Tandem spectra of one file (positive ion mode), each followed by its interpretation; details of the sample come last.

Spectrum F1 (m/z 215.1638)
57.0707 : 100 [C4H9+ loss of C8H14O3]; 69.0705 : 4 [C5H9+ loss of C7H14O3]; 81.8802 : 4
95.0858 : 5 [C7H11+ loss of C5H12O3]; 120.1197 : 3; 133.9297 : 4
137.1328 : 8 [C10H17+ loss of C2H6O3]; 149.9406 : 7; 151.9390 : 19
155.1431 : 27 [C10H19O+ loss of C2H4O2]; 169.0757 : 4; 182.9642 : 4
197.1540 : 7 [C12H21O2+ loss of H2O]
-> Likely formula C12H22O3 ([M+H]+, ion C12H23O3+). RT 675 s.

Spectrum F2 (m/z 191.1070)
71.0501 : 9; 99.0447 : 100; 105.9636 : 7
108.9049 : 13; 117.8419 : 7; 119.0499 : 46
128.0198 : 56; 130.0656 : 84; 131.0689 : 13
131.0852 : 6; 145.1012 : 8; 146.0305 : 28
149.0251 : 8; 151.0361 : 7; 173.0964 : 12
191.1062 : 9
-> Likely formula C12H14O2 ([M+H]+, ion C12H15O2+). Much of the strong signal is not assigned to this ion. RT 687 s.

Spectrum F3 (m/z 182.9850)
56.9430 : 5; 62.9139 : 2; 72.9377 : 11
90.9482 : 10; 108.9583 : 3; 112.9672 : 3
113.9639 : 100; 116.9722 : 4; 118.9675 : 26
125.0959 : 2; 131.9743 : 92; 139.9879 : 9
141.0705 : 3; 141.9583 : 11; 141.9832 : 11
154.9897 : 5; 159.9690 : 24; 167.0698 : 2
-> Likely inorganic or metal-containing ion. RT 695 s.

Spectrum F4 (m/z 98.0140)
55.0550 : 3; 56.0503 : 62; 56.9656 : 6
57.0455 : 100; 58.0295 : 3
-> No annotation. RT 697 s.

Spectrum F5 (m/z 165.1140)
59.9921 : 2; 71.1028 : 2; 81.0433 : 2
83.0612 : 10 [C4H7N2+ loss of C4H6N2]; 100.0251 : 3; 101.0262 : 2
107.0611 : 17 [C6H7N2+ loss of C2H6N2]; 118.0355 : 8; 119.0371 : 3
120.0811 : 13; 124.0875 : 100 [C6H10N3+ loss of C2H3N]; 125.0715 : 8
125.0830 : 4 [C5H9N4+ loss of C3H4]; 142.9675 : 2; 148.0874 : 30 [C8H10N3+ loss of NH3]
165.1142 : 20 [C8H13N4+ (precursor)]
-> Ion formula probably C8H13N4+. This scan alone may not settle the call. RT 702 s.

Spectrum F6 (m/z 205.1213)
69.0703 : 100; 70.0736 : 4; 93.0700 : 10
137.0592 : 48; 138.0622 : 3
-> Mass differences fit C5H8 to 137.0592. Low-mass fragments fit 93.0700 C7H9+, 69.0703 C5H9+. RT 709 s.

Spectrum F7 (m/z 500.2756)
54.9593 : 4; 67.0551 : 5 [C5H7+]; 81.0706 : 5 [C6H9+]
81.9717 : 4; 87.9199 : 4; 95.0862 : 6 [C7H11+]
102.8699 : 3; 111.9016 : 4; 118.1502 : 5
120.9668 : 89; 164.0087 : 62 [C2H8NNaO4P+]; 243.0604 : 4
277.8467 : 5; 337.2745 : 100; 338.2779 : 8
338.6635 : 4; 457.2351 : 15 [C21H39NaO7P+ loss of C2H5N]
-> Likely the lipid LPE 18:2 (C23H44NO7P, [M+Na]+). This scan alone may not settle the call. RT 713 s.

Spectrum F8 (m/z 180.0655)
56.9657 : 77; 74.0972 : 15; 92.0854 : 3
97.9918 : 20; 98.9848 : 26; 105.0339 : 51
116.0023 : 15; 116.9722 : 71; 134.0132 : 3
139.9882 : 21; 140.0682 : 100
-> Ion formula probably C9H10NO3+. Much of the strong signal is not assigned to this ion. RT 720 s.

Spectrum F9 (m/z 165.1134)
83.0610 : 10 [C4H7N2+ loss of C4H6N2]; 100.0249 : 7; 107.0608 : 18 [C6H7N2+ loss of C2H6N2]
118.0351 : 3; 120.0810 : 10; 124.0872 : 100 [C6H10N3+ loss of C2H3N]
125.0715 : 4; 125.0821 : 6 [C5H9N4+ loss of C3H4]; 142.9668 : 3
148.0867 : 28 [C8H10N3+ loss of NH3]; 149.0712 : 3; 165.1132 : 15 [C8H13N4+ (precursor)]
-> Composition C8H13N4+; not identified further. This scan alone may not settle the call. RT 726 s.

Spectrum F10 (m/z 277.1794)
57.0707 : 14 [C4H9+]; 179.1069 : 6 [C11H15O2+ loss of C6H10O]; 213.9400 : 5
235.1693 : 100 [C15H23O2+ loss of C2H2O]; 236.1723 : 9; 277.1799 : 55 [C17H25O3+ (precursor)]
-> [M+H]+ of C17H24O3; a weak lead is (2,6-ditert-butyl-4-formylphenyl) acetate, CC(=O)Oc1c(C(C)(C)C)cc(C=O)cc1C(C)(C)C or something close to it. RT 727 s.
Structure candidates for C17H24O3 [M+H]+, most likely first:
  (2,6-ditert-butyl-4-formylphenyl) acetate, CC(=O)Oc1c(C(C)(C)C)cc(C=O)cc1C(C)(C)C (38%)
  (2,4-ditert-butyl-6-formylphenyl) acetate, CC(=O)Oc1c(C=O)cc(C(C)(C)C)cc1C(C)(C)C (5%)
  (3,6-ditert-butyl-2-formylphenyl) acetate, CC(=O)Oc1c(C(C)(C)C)ccc(C(C)(C)C)c1C=O (3%)
  CC(=O)OC=C1C=C(C(C)(C)C)C(=O)C(C(C)(C)C)=C1 (3%)
  other (51%)

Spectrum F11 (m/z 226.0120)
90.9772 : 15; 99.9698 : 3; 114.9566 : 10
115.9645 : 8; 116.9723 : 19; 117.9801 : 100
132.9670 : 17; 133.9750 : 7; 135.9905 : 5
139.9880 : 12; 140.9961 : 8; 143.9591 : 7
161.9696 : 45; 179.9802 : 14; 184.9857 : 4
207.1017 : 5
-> Likely inorganic or metal-containing ion. RT 737 s.

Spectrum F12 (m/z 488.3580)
57.0709 : 57 [C4H9+ (*C(C)(C)C)]; 87.0448 : 5 [C4H7O2+]; 89.0604 : 100
113.1317 : 4; 121.0653 : 36 [C8H9O+]; 133.0863 : 65
147.0802 : 5 [C10H11O+]; 165.0914 : 36 [C10H13O2+]; 177.1132 : 8
212.9819 : 4; 233.1903 : 24 [C16H25O+ (*CCOc1ccc(C(C)(C)CC(C)(C)C)cc1)]; 277.2172 : 26
281.1959 : 4
-> [M+NH4]+ of C26H46O7, probably CC(C)(C)CC(C)(C)c1ccc(OCCOCCOCCOCCOCCOCCO)cc1. Class: Benzene and substituted derivatives. RT 741 s.
Structure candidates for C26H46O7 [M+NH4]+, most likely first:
  CC(C)(C)CC(C)(C)c1ccc(OCCOCCOCCOCCOCCOCCO)cc1 (77%)
  other (23%)

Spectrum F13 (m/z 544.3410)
86.0972 : 12 [C5H12N+]; 146.9822 : 17; 184.0740 : 100 [C5H15NO4P+]
185.0785 : 2; 339.2887 : 5
-> A weak lead: LPC 20:4, C28H50NO7P, [M+H]+. RT 745 s.

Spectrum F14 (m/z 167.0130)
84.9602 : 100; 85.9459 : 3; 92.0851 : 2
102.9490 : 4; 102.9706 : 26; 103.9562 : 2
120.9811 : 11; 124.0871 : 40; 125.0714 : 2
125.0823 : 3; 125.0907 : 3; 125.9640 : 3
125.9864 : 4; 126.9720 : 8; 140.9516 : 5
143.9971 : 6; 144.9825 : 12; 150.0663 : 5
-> Likely inorganic or metal-containing ion. RT 750 s.

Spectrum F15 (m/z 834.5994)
64.0879 : 8; 81.0704 : 7 [C6H9+]; 86.0968 : 46 [C5H12N+]
95.0858 : 7 [C7H11+]; 146.9816 : 100 [C2H5NaO4P+]; 180.1662 : 5
184.0737 : 30; 629.5511 : 7; 651.5259 : 9
652.6112 : 7; 685.2337 : 8; 824.6602 : 7
-> Likely formula C46H86NO8P ([M+Na]+, ion C46H86NNaO8P+). RT 756 s.

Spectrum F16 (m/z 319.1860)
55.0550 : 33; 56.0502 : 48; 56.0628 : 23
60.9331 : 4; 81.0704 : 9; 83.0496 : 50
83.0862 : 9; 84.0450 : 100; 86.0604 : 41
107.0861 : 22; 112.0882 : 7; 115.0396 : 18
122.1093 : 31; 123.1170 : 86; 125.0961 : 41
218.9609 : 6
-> Tentative formulas, best first: C14H27N2O6+ 0.64. Top candidate: [M+H]+ of C14H26N2O6. If C14H27N2O6+: assigned ions: 125.0961 C8H13O+, 123.1170 C9H15+, 115.0396 C5H7O3+, 107.0861 C8H11+, 86.0604 C4H8NO+, 84.0450 C4H6NO+, 83.0862 C6H11+, 83.0496 C5H7O+, 81.0704 C6H9+, 56.0502 C3H6N+, 55.0550 C4H7+. RT 785 s.

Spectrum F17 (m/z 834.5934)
81.0710 : 4 [C6H9+]; 86.0972 : 34 [C5H12N+]; 95.0865 : 5 [C7H11+]
146.9823 : 100 [C2H5NaO4P+]; 184.0744 : 35; 315.8533 : 4
626.0053 : 4; 651.5340 : 21
-> Ion formula probably C46H86NNaO8P+. Class: Glycerophospholipids. RT 803 s.

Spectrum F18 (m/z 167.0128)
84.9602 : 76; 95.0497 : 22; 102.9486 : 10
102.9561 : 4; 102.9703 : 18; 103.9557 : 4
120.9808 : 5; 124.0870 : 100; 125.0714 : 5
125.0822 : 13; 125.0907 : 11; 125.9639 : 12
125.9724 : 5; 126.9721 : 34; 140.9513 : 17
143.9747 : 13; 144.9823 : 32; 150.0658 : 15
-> Likely inorganic or metal-containing ion. RT 805 s.

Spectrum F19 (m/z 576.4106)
57.0707 : 55 [C4H9+]; 87.0446 : 13 [C4H7O2+]; 89.0603 : 100 [C4H9O2+]
107.0706 : 5 [C4H11O3+]; 121.0650 : 26 [C8H9O+]; 133.0860 : 52 [C6H13O3+]
147.0801 : 10 [C10H11O+]; 165.0910 : 22 [C10H13O2+]; 177.1124 : 10 [C8H17O4+]
209.1172 : 4; 233.1900 : 27 [C16H25O+]; 234.1931 : 2
277.2159 : 33 [C18H29O2+]
-> Tentatively Anapoe-X-114, CC(C)(C)CC(C)(C)c1ccc(OCCOCCOCCOCCOCCOCCOCCOCCO)cc1 (C30H54O9, [M+NH4]+). RT 814 s.
Structure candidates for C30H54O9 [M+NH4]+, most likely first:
  Anapoe-X-114, CC(C)(C)CC(C)(C)c1ccc(OCCOCCOCCOCCOCCOCCOCCOCCO)cc1 (52%)
  CCCCCCCCc1ccc(OCCOCCOCCOCCOCCOCCOCCOCCO)cc1 (11%)
  other (37%)

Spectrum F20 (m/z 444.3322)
57.0708 : 75 [C4H9+ (*C(C)(C)C)]; 86.0973 : 16; 87.0446 : 3
89.0604 : 100; 121.0653 : 68 [C8H9O+]; 133.0863 : 66
147.0807 : 9 [C10H11O+]; 163.0153 : 3; 163.1118 : 3
165.0914 : 53 [C10H13O2+]; 166.0935 : 3; 177.1125 : 10
184.0742 : 3; 191.0013 : 3; 209.1176 : 17 [C12H17O3+]
233.1905 : 18 [C16H25O+ (*CCOc1ccc(C(C)(C)CC(C)(C)C)cc1)]; 277.2165 : 30; 315.1814 : 16 [C16H27O6+ (*c1ccc(OCCOCCOCCOCCOCCO)cc1)]
-> [M+NH4]+ of C24H42O6, probably CC(C)(C)CC(C)(C)c1ccc(OCCOCCOCCOCCOCCO)cc1. RT 821 s.
Structure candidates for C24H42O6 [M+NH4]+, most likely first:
  CC(C)(C)CC(C)(C)c1ccc(OCCOCCOCCOCCOCCO)cc1 (75%)
  other (25%)

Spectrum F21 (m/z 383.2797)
57.0708 : 80 [C4H9+ (*C(C)(C)C)]; 63.9427 : 6; 89.0603 : 69
116.1072 : 10; 121.0651 : 100 [C8H9O+]; 133.0861 : 21
161.0472 : 6; 165.0913 : 41 [C10H13O2+]; 178.9494 : 5
184.0734 : 7; 229.1622 : 6; 233.1906 : 9 [C16H25O+ (*CCOc1ccc(C(C)(C)CC(C)(C)C)cc1)]
-> [M+H]+ of C22H38O5, probably Triton X-45(n=4), CC(C)(C)CC(C)(C)c1ccc(OCCOCCOCCOCCO)cc1. RT 832 s.
Structure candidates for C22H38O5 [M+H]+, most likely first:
  Triton X-45(n=4), CC(C)(C)CC(C)(C)c1ccc(OCCOCCOCCOCCO)cc1 (73%)
  other (27%)

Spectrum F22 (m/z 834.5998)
71.0862 : 4; 81.0706 : 6 [C6H9+]; 83.0865 : 3
86.0971 : 39 [C5H12N+]; 95.0861 : 7 [C7H11+]; 146.9819 : 100 [C2H5NaO4P+]
170.9389 : 4; 182.9100 : 4; 184.0732 : 51
202.1864 : 3; 254.1046 : 3; 461.7618 : 4
629.5497 : 6; 651.5239 : 17; 683.7314 : 4
759.3192 : 4
-> Ion formula probably C46H86NNaO8P+. RT 835 s.

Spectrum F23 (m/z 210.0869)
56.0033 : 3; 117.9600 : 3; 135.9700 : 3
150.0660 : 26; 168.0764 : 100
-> Mass differences fit C2H2O to 168.0764, C2H4O2 to 150.0660. RT 840 s.

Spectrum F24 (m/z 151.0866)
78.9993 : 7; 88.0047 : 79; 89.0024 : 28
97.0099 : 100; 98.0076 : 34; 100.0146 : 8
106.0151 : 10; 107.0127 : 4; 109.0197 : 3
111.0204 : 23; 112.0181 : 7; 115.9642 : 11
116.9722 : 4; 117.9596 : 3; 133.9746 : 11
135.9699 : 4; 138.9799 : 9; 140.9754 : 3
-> Ion formula probably C8H11N2O+. The call may need more than this one scan. Much of the strong signal is not assigned to this ion. RT 850 s.

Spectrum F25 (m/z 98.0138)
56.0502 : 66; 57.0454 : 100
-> No confident match or formula. RT 867 s.

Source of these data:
Source: Equus caballus
Study design: Plasma from Arabian horses with equine metabolic syndrome (obesity, hyperinsulinemia) and matched controls was profiled by untargeted LC-MS to find metabolic markers. Groups are control, EMS and EMS treated.
Health: equine metabolic syndrome
Material: blood plasma
Method: dd-MS2 acquisition
Project: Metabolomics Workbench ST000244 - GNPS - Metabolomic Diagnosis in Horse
